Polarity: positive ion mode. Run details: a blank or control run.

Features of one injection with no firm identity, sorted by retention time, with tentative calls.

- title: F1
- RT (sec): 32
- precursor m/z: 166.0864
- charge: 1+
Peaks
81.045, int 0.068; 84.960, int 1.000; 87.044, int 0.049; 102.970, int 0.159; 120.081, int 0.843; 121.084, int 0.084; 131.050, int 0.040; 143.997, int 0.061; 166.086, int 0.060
Ion C9H12NO2+, likely [M+H]+ of C9H11NO2; structure open. Some main peaks are unassigned, so the spectrum may be mixed.

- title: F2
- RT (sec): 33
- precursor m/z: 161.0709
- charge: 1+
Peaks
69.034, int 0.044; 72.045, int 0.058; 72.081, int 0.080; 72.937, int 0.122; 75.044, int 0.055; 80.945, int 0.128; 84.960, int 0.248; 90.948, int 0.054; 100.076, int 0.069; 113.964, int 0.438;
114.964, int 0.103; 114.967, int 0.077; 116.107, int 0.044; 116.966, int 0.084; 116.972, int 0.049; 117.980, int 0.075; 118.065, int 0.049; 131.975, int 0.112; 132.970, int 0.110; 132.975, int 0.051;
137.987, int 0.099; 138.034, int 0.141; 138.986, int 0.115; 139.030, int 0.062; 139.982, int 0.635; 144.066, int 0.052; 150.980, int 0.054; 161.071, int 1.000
Best ion formula, uncertain: C9H9N2O+. Another ion of the same compound would help confirm this. Some main peaks are unassigned, so the spectrum may be mixed.

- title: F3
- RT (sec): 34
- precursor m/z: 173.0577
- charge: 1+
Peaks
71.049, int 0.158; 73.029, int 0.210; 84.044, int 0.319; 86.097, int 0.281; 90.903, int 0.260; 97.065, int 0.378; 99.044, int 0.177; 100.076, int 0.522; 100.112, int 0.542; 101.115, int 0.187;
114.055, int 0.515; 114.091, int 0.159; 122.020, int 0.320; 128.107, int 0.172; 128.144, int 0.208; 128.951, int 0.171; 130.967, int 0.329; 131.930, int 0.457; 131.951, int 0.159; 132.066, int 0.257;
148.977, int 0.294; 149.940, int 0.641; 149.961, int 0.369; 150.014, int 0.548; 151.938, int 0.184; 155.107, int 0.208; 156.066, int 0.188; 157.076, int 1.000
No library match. Formula: undetermined. Fragments with one fitting formula: 114.055 C5H8NO2+, 99.044 C5H7O2+, 97.065 C6H9O+, 84.044 C4H6NO+, 73.029 C3H5O2+, 71.049 C4H7O+.

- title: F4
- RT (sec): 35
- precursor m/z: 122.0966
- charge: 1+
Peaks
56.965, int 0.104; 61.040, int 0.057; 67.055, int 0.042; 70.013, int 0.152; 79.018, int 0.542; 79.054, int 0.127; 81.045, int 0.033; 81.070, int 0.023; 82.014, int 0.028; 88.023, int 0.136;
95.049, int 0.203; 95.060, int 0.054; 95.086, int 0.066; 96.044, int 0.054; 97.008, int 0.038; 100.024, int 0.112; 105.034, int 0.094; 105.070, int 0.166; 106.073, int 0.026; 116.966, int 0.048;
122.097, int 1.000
The ion is C8H12N+. A better scan would help confirm this.

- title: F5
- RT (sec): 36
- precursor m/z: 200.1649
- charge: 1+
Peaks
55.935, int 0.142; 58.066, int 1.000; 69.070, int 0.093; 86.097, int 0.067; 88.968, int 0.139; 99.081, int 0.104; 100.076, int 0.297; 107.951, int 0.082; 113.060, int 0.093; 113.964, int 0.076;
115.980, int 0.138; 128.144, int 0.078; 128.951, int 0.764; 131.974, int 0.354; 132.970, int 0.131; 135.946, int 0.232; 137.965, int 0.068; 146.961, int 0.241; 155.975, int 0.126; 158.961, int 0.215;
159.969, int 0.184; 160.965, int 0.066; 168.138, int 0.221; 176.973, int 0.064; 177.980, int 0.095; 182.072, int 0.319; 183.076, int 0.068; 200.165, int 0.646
Best ion formula, uncertain: C11H22NO2+. A better scan would help confirm this. Some main peaks are unassigned, so the spectrum may be mixed.

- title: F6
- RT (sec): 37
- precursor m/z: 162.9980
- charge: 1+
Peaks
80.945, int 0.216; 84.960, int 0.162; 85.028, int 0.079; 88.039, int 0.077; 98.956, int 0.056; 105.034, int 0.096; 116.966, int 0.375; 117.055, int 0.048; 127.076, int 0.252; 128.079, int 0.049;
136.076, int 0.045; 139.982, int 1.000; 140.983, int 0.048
Reads as inorganic or metal-containing ion. A better scan would help confirm this. Estimated probability 0.78.

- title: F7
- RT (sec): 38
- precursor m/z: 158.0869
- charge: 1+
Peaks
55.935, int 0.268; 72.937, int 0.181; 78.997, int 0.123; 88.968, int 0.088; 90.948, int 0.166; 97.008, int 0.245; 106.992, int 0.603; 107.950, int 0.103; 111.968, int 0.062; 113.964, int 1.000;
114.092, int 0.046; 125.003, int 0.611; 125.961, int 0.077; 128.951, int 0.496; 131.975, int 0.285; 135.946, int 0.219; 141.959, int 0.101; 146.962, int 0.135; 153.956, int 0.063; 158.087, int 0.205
Best ion formula, uncertain: C6H14NaO3+. The selected precursor is its M+1 isotope peak.

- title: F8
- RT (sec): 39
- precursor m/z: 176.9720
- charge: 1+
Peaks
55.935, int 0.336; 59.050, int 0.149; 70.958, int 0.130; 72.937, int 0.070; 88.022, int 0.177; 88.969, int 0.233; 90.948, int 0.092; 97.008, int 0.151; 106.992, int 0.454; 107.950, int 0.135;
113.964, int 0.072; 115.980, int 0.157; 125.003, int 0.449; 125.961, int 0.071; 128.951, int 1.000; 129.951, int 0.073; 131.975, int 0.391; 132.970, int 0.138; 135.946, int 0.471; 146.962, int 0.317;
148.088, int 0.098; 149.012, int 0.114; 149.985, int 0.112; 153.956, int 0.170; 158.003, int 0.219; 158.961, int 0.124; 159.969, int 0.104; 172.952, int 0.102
Reads as inorganic or metal-containing ion. Estimated probability 0.80.

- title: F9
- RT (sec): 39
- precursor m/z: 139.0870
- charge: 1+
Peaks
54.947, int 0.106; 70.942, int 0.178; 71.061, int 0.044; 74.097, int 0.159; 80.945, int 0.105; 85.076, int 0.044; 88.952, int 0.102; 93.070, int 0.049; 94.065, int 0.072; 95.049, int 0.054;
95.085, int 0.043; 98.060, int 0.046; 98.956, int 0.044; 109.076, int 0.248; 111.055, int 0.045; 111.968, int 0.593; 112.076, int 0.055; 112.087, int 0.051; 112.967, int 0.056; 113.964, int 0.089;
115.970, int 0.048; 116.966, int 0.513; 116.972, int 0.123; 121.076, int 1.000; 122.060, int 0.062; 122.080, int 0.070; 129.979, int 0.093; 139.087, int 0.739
Ion C7H11N2O+, likely [M+H]+ of C7H10N2O; structure open.

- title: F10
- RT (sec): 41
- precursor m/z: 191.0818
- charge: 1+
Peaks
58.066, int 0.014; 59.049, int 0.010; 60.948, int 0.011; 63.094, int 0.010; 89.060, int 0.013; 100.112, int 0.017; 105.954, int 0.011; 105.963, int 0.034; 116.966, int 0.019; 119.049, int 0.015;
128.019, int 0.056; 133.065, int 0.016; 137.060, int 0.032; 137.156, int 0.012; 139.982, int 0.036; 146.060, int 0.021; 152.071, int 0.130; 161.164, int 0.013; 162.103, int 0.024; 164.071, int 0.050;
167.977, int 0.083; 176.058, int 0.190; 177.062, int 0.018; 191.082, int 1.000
Ion C10H11N2O2+, likely [M+H]+ of C10H10N2O2; structure open. A better scan would help confirm this. Estimated probability 0.75.
Peaks: 191.082 C10H11N2O2+ precursor; 176.058 C9H8N2O2+•; 164.071 C9H10NO2+; 152.071 C8H10NO2+; 146.060 C9H8NO+; 137.060 C8H9O2+; 133.065 C9H9O+; 119.049 C8H7O+; 59.049 C3H7O+

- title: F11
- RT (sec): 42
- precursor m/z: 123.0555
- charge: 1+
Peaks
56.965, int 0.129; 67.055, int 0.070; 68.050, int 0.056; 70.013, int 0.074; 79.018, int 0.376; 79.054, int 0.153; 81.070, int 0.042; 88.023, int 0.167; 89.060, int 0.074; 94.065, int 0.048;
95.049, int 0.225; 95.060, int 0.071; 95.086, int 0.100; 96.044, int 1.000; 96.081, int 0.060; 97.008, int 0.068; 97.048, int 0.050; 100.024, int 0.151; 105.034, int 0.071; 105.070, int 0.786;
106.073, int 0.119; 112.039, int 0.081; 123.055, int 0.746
Tentatively Nicotinamide, NC(=O)c1cccnc1 (C6H6N2O, [M+H]+).

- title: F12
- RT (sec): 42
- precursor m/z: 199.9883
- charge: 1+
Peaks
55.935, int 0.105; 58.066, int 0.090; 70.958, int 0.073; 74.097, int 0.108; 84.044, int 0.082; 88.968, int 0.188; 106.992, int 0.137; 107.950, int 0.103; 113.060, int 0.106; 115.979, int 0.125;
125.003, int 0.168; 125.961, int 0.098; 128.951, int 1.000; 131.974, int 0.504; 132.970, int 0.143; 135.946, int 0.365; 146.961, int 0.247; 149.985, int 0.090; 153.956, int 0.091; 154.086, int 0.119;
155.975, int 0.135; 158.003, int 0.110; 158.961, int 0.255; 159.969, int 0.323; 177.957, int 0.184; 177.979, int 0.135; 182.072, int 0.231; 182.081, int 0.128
Reads as inorganic or metal-containing ion. Estimated probability 0.80.

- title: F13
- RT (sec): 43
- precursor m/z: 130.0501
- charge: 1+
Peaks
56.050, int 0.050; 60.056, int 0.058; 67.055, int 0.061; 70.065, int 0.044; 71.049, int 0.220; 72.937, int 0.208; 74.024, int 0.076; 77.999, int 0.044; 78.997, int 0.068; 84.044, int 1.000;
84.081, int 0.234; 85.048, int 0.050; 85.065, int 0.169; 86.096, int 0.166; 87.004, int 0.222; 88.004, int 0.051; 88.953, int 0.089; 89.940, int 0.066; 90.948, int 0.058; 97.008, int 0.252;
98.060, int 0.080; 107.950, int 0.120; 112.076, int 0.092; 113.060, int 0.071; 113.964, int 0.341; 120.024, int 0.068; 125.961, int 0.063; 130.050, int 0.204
Ion C5H8NO3+, likely [M+H]+ of C5H7NO3; structure open.

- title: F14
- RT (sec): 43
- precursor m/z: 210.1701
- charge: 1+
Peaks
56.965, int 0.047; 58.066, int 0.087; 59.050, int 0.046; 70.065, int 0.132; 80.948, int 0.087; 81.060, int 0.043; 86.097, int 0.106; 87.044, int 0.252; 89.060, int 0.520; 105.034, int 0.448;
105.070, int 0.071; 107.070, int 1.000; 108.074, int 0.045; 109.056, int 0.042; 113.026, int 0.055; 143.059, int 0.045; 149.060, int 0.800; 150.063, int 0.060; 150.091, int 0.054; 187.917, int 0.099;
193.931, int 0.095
Best ion formula, uncertain: C9H24NO4+. The call may need more than this one scan. Estimated probability 0.84.
Ranked candidates for C9H20O4 [M+NH4]+: 2-[2-(2-hydroxypropoxy)propoxy]propan-1-ol, CC(O)COC(C)COC(C)CO: 0.06; 3-[3-(3-hydroxypropoxy)propoxy]propan-1-ol, OCCCOCCCOCCCO: 0.06; other: 0.88
Peaks: 107.070 C4H11O3+; 105.070 C8H9+; 89.060 C4H9O2+; 87.044 C4H7O2+; 59.050 C3H7O+

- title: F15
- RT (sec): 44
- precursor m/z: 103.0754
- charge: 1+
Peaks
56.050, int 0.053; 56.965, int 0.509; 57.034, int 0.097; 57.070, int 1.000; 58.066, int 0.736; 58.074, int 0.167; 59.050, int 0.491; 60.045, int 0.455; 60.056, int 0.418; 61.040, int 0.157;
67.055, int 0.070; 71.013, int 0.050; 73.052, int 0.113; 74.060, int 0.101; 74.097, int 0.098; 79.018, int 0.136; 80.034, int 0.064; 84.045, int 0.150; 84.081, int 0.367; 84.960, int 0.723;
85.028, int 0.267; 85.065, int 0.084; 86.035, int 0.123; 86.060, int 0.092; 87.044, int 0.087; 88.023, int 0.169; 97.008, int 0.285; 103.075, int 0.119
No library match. Formula: undetermined. Neutral losses: CH2O2 to 57.070. Fragments with one fitting formula: 87.044 C4H7O2+, 85.065 C5H9O+, 74.060 C3H8NO+, 60.045 C2H6NO+, 59.050 C3H7O+, 58.066 C3H8N+, 57.070 C4H9+, 57.034 C3H5O+, 56.050 C3H6N+.

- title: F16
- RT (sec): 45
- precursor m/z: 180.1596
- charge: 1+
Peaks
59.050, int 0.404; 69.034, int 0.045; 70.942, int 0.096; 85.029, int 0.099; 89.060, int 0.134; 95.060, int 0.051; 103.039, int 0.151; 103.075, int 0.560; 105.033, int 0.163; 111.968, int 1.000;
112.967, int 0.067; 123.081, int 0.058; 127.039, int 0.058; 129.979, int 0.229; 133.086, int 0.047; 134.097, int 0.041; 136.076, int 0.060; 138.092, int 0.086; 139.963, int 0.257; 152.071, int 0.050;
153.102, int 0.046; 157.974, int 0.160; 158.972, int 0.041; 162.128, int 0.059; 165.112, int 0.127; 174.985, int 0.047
Best ion formula, uncertain: C8H22NO3+. Some main peaks are unassigned, so the spectrum may be mixed.

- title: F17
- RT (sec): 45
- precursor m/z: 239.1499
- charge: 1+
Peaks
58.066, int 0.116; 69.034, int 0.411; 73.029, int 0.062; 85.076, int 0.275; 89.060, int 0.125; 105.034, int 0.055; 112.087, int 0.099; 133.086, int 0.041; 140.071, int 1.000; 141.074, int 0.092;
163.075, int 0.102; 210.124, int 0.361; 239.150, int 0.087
Best ion formula, uncertain: C10H23O6+. A better scan would help confirm this. Some main peaks are unassigned, so the spectrum may be mixed.

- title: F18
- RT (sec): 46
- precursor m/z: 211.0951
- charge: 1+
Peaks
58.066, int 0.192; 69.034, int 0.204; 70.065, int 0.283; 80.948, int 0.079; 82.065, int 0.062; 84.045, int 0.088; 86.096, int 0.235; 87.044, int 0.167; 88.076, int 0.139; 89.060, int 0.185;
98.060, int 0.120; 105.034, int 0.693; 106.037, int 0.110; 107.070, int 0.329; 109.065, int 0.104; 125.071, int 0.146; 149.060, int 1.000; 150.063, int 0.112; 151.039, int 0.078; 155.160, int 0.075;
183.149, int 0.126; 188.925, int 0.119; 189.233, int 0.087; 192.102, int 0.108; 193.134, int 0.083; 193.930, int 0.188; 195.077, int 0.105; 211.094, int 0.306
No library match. Formula: undetermined. Fragments with one fitting formula: 109.065 C7H9O+, 107.070 C4H11O3+, 89.060 C4H9O2+, 88.076 C4H10NO+, 87.044 C4H7O2+, 82.065 C5H8N+, 70.065 C4H8N+, 69.034 C4H5O+, 58.066 C3H8N+.

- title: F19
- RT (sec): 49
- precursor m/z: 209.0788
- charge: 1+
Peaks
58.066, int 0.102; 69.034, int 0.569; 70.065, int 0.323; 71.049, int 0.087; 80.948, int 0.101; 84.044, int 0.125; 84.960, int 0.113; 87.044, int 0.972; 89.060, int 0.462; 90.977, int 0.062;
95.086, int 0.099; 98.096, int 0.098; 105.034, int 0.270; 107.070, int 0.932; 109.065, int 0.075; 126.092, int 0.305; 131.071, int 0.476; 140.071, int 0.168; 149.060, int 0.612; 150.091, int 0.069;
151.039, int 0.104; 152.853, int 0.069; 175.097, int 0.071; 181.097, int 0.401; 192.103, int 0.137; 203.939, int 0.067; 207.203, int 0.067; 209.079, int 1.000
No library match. Formula: undetermined. Fragments with one fitting formula: 140.071 C7H10NO2+, 131.071 C6H11O3+, 109.065 C7H9O+, 107.070 C4H11O3+, 95.086 C7H11+, 89.060 C4H9O2+, 87.044 C4H7O2+, 84.044 C4H6NO+, 71.049 C4H7O+, 70.065 C4H8N+, 69.034 C4H5O+, 58.066 C3H8N+.
